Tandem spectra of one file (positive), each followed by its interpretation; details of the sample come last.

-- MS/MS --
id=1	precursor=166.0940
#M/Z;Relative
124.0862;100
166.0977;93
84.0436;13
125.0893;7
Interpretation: By mass alone: 124.0862 C6H10N3+, 84.0436 C4H6NO+. No formula scored well. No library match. Observed at 541 s.

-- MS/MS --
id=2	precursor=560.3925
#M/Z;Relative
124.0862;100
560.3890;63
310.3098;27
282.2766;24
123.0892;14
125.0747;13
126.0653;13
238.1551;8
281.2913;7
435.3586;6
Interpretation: By mass alone: 126.0653 C5H8N3O+, 124.0862 C6H10N3+. No formula scored well. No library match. Observed at 542 s.

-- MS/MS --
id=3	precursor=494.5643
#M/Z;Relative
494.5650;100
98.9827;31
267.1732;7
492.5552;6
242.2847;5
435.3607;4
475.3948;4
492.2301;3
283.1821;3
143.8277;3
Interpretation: Ion formula probably C34H72N+. This scan alone may not settle the call. Observed at 528 s.

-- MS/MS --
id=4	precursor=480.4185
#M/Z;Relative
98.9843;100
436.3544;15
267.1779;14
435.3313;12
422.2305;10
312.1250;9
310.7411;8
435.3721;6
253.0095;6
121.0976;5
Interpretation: C26H59NO4P+; most likely C26H55O4P as [M+NH4]+. No structure assigned. Class: Organic phosphoric acids and derivatives. This scan alone may not settle the call. Observed at 532 s.
Peak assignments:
- 98.9843 H4O4P+
- 436.3544 C23H51NO4P+
Chance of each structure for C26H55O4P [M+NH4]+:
- 0.26 didodecyl ethyl phosphate, CCCCCCCCCCCCOP(=O)(OCC)OCCCCCCCCCCCC
- 0.74 not listed

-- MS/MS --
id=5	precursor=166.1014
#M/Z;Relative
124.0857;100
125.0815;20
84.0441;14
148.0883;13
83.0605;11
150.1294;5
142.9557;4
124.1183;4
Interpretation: No formula scored well. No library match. Observed at 542 s.

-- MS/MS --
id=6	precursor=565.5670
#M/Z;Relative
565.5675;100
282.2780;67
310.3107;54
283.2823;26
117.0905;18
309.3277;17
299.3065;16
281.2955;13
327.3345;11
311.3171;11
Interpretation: Ion formula probably C36H73N2O2+. Observed at 539 s.
Peak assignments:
- 117.0905 C6H13O2+
- 281.2955 C18H37N2+
- 282.2780 C18H36NO+
- 299.3065 C18H39N2O+
- 309.3277 C20H41N2+
- 310.3107 C20H40NO+
- 327.3345 C20H43N2O+
- 565.5675 precursor
Chance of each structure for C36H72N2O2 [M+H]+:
- 0.31 N-[2-(hexadecanoylamino)ethyl]octadecanamide, CCCCCCCCCCCCCCCCCC(=O)NCCNC(=O)CCCCCCCCCCCCCCC
- 0.10 N-[4-(hexadecanoylamino)butyl]hexadecanamide, CCCCCCCCCCCCCCCC(=O)NCCCCNC(=O)CCCCCCCCCCCCCCC
- 0.59 not listed

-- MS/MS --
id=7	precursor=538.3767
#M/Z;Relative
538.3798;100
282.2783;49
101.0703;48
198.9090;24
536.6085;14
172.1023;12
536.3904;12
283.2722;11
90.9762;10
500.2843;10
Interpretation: By mass alone: 101.0703 C4H9N2O+. No formula scored well. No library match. Observed at 542 s.

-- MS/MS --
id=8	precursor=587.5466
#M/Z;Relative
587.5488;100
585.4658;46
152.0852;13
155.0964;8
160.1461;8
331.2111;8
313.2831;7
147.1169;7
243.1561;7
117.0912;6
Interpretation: Ion formula probably C36H72N2NaO2+. This ion alone may not settle the call. Observed at 541 s.

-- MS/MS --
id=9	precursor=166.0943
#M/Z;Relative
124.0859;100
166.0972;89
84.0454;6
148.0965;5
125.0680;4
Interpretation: By mass alone: 124.0859 C6H10N3+. No formula scored well. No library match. Observed at 537 s.

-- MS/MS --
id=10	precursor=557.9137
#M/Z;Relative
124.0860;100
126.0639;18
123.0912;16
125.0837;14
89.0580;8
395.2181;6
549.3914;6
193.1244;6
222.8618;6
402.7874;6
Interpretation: By mass alone: 124.0860 C6H10N3+, 123.0912 C7H11N2+. No formula scored well. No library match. Observed at 541 s.

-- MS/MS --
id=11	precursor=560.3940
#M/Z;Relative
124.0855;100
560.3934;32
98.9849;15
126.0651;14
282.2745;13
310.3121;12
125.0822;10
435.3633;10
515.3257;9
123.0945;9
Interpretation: By mass alone: 126.0651 C5H8N3O+. No formula scored well. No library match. Observed at 539 s.

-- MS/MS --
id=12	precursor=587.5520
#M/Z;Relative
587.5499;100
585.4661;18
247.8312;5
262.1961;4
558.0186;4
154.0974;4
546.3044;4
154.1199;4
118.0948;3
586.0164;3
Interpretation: Ion formula probably C36H72N2NaO2+. This ion alone may not settle the call. Observed at 542 s.

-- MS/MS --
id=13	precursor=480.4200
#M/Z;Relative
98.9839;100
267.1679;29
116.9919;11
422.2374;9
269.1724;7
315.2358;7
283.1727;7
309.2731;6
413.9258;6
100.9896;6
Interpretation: Ion formula probably C26H59NO4P+. This scan alone may not settle the call. Observed at 531 s.
Peak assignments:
- 98.9839 H4O4P+
Chance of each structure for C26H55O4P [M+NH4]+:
- 0.20 didodecyl ethyl phosphate, CCCCCCCCCCCCOP(=O)(OCC)OCCCCCCCCCCCC
- 0.80 not listed

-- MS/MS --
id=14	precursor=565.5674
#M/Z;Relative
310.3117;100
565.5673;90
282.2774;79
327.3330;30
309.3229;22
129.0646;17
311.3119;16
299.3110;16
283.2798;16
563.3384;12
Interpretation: C36H73N2O2+; most likely C36H72N2O2 as [M+H]+. No structure assigned. This scan alone may not settle the call. Observed at 538 s.
Peak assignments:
- 282.2774 C18H36NO+
- 310.3117 C20H40NO+
- 565.5673 precursor
Chance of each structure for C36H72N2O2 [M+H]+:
- 0.15 N-[2-(hexadecanoylamino)ethyl]octadecanamide, CCCCCCCCCCCCCCCCCC(=O)NCCNC(=O)CCCCCCCCCCCCCCC
- 0.06 N-[4-(hexadecanoylamino)butyl]hexadecanamide, CCCCCCCCCCCCCCCC(=O)NCCCCNC(=O)CCCCCCCCCCCCCCC
- 0.79 not listed

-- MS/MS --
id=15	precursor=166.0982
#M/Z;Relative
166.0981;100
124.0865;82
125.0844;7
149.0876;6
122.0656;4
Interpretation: C8H12N3O+; most likely C8H11N3O as [M+H]+. No structure assigned. Observed at 532 s.
Peak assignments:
- 124.0865 C6H10N3+
- 166.0981 precursor
Chance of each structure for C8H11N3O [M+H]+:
- 0.06 N-(2,4-diaminophenyl)acetamide, CC(=O)Nc1ccc(N)cc1N
- 0.05 CC(=O)Nc1ccc(C)c(N)n1 (in silico)
- 0.04 CC(=O)Nc1nc(N)ccc1C (in silico)
- 0.04 CC(=O)Nc1cc(C)cc(N)n1 (in silico)
- 0.81 not listed

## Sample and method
Source: Homo sapiens
Mass spectrometer: maXis impact HD
Study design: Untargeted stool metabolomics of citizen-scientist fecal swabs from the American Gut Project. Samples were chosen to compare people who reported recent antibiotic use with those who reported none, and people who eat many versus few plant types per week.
Material: stool (fecal swab)
Extract: 90% ethanol-water
Method: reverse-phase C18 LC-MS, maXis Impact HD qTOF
Study: American Gut Phase 1 - Metabolomics
